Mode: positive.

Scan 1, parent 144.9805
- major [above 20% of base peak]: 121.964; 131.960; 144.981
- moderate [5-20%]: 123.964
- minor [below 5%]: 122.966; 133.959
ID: Reads as inorganic or metal-containing ion. A better scan would help confirm this. Eluted at 785 s.

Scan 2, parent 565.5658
- major [above 20% of base peak]: 281.295 [C18H37N2+]; 282.279 [C18H36NO+]; 309.323 [C20H41N2+]; 310.308 [C20H40NO+]; 311.314; 565.567 [C36H73N2O2+ (precursor)]
- moderate [5-20%]: 282.234; 283.283; 299.306 [C18H39N2O+]; 327.341
- minor [below 5%]: 253.027; 281.002; 307.867; 312.334; 395.204; 459.833; 516.355; 563.458
ID: [M+H]+ of C36H72N2O2; probably N-[2-(hexadecanoylamino)ethyl]octadecanamide, CCCCCCCCCCCCCCCCCC(=O)NCCNC(=O)CCCCCCCCCCCCCCC or a near isomer. Eluted at 786 s.
Structure candidates for C36H72N2O2 [M+H]+, most likely first: N-[2-(hexadecanoylamino)ethyl]octadecanamide, CCCCCCCCCCCCCCCCCC(=O)NCCNC(=O)CCCCCCCCCCCCCCC (0.72); not listed (0.28)

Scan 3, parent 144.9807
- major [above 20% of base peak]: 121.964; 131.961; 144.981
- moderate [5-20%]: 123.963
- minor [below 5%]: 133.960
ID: Reads as inorganic or metal-containing ion. Eluted at 786 s.

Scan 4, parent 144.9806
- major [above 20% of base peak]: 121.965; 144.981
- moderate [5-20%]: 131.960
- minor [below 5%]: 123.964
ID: Reads as inorganic or metal-containing ion. A better scan would help confirm this. Eluted at 787 s.

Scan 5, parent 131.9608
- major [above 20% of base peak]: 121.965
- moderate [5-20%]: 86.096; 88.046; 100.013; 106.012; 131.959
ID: Reads as inorganic or metal-containing ion. Eluted at 788 s.

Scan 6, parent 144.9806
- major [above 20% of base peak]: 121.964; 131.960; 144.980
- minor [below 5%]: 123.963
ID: Reads as inorganic or metal-containing ion. A better scan would help confirm this. Eluted at 788 s.

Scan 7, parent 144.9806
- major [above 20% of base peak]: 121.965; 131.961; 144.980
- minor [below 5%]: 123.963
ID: Reads as inorganic or metal-containing ion. A better scan would help confirm this. Eluted at 789 s.

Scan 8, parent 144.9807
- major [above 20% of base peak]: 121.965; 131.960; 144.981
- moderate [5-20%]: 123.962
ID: Reads as inorganic or metal-containing ion. Eluted at 789 s.

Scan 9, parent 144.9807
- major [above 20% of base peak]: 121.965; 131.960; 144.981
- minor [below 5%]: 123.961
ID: Reads as inorganic or metal-containing ion. A better scan would help confirm this. Eluted at 790 s.

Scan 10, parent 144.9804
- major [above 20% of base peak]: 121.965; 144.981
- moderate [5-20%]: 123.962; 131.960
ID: Reads as inorganic or metal-containing ion. Eluted at 790 s.

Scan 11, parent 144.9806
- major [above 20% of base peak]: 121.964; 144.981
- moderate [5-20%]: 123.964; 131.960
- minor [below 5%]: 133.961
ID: Reads as inorganic or metal-containing ion. A better scan would help confirm this. Eluted at 791 s.

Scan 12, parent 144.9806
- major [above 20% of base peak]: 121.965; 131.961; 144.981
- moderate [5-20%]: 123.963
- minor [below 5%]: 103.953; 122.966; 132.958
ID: Reads as inorganic or metal-containing ion. A better scan would help confirm this. Eluted at 792 s.

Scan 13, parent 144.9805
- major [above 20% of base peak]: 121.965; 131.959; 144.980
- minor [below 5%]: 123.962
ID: Reads as inorganic or metal-containing ion. A better scan would help confirm this. Eluted at 792 s.

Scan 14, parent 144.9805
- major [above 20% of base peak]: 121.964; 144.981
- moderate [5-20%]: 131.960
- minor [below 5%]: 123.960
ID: Reads as inorganic or metal-containing ion. A better scan would help confirm this. Eluted at 793 s.

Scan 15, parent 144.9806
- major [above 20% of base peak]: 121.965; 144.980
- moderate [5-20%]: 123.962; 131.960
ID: Reads as inorganic or metal-containing ion. A better scan would help confirm this. Eluted at 794 s.

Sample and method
Organism or sample type: Citrus sinensis
Mass spectrometer: maXis 4G
Material: leaf
Extract: ethanol
Strain: Valencia orange
Project: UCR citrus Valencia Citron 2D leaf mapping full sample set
